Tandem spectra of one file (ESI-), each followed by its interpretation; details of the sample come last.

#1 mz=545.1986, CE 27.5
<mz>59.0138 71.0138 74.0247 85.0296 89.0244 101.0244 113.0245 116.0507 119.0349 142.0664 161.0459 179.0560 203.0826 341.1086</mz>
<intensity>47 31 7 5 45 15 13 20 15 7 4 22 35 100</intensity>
Tentative formulas, best first: C23H33N2O13- (score 0.83, explains 98%). If right, neutral C23H34N2O13, [M-H]-. Assuming C23H33N2O13-: peaks explained: 341.1086 C12H21O11-, 203.0826 C11H11N2O2-, 179.0560 C6H11O6-, 161.0459 C6H9O5-, 142.0664 C10H8N-, 119.0349 C4H7O4-, 116.0507 C8H6N-, 113.0245 C5H5O3-, 101.0244 C4H5O3-, 89.0244 C3H5O3-, 85.0296 C4H5O2-, 74.0247 C2H4NO2-, 71.0138 C3H3O2-, 59.0138 C2H3O2-.

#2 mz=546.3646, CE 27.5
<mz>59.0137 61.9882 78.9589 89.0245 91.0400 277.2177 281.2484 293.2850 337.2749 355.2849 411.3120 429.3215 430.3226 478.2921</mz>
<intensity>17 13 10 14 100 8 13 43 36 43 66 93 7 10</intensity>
Tentative composition C28H52NO9-.
Peak assignments: 429.3215 C24H45O6-; 411.3120 C24H43O5-; 355.2849 C21H39O4-; 337.2749 C21H37O3-; 293.2850 C20H37O-; 281.2484 C18H33O2-; 277.2177 C18H29O2-; 91.0400 C3H7O3-; 89.0245 C3H5O3-; 59.0137 C2H3O2-

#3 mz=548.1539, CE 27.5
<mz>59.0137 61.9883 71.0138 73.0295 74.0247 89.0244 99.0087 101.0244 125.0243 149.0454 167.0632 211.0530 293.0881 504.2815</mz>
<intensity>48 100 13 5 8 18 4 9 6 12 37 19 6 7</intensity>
Tentative formulas, best first: C22H31NO13P- (score 0.79, explains 93%). Assuming C22H31NO13P-: assigned ions: 293.0881 C11H17O9-, 211.0530 C10H12O3P-, 149.0454 C5H9O5-, 125.0243 C6H5O3-, 101.0244 C4H5O3-, 89.0244 C3H5O3-, 74.0247 C2H4NO2-, 73.0295 C3H5O2-, 71.0138 C3H3O2-, 59.0137 C2H3O2-.

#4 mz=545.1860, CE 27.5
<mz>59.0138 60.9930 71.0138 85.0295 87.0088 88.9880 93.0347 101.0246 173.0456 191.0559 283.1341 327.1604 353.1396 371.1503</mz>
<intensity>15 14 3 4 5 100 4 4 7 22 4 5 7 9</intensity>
Tentative composition C24H33O14-.
Peak assignments: 371.1503 C21H23O6-; 353.1396 C21H21O5-; 327.1604 C20H23O4-; 283.1341 C18H19O3-; 191.0559 C7H11O6-; 173.0456 C7H9O5-; 101.0246 C4H5O3-; 93.0347 C6H5O-; 88.9880 C2HO4-; 87.0088 C3H3O3-; 60.9930 CHO3-; 59.0138 C2H3O2-

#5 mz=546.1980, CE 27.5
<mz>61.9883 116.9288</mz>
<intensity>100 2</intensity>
Tentative composition C27H32NO11-.

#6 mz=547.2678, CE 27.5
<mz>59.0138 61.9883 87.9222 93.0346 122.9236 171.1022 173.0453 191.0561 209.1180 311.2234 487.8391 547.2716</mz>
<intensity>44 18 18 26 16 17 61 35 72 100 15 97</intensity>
Small ions: 93.0346 C6H5O-, 59.0138 C2H3O2-.

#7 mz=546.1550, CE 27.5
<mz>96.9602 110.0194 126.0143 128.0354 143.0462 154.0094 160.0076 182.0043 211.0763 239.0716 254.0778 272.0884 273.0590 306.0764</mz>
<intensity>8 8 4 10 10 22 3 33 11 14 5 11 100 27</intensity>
C25H28N3O9S-; most likely C25H29N3O9S as [M-H]-. No structure assigned. Likely class: Carboxylic acids and derivatives.
Peak assignments: 273.0590 C15H13O3S-; 272.0884 C10H14N3O6-; 254.0778 C10H12N3O5-; 182.0043 C8H6O3S-•; 154.0094 C7H6O2S-•; 143.0462 C5H7N2O3-; 128.0354 C5H6NO3-; 96.9602 HO4S-

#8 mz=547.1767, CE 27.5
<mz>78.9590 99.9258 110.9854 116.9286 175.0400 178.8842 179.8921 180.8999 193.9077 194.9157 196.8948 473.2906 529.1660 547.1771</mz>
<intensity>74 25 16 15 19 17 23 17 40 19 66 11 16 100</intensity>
Losses from the precursor: H2O to 529.1660.

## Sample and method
Organism listed for the study: Stemona japonica
MS platform: Q Exactive
Data set: Reference metabolome of Stemona japonica, several tissues, redundant spectra removed
